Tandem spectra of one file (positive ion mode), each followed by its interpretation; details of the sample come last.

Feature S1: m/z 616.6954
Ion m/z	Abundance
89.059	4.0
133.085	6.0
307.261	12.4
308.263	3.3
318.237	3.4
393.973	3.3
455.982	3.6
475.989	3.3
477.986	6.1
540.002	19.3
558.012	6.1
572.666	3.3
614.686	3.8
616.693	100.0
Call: No confident match or formula. Eluted at 6.6 min.

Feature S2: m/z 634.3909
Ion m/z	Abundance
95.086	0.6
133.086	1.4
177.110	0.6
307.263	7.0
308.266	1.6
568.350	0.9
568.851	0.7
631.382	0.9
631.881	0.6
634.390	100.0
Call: Small ions: 133.086 C6H13O3+, 95.086 C7H11+. Possible markers: 133.086 (polyethylene glycol unit). Eluted at 6.7 min.

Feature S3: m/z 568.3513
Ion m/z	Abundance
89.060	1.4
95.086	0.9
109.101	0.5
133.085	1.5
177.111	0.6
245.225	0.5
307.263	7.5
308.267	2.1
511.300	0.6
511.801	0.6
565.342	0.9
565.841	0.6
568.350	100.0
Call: Small ions: 109.101 C8H13+, 95.086 C7H11+, 89.060 C4H9O2+. Possible markers: 89.060 (polyethylene glycol unit). Eluted at 6.7 min.

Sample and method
Source given for the study: Marine Sediment
Instrument: impact
Method: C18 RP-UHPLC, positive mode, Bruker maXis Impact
Extract: 50% methanol
Material: marine reef sediment
Project: SEED Sediment Samples Dec 2018
Keywords: Marine Sediment, Reef, Soil
MassIVE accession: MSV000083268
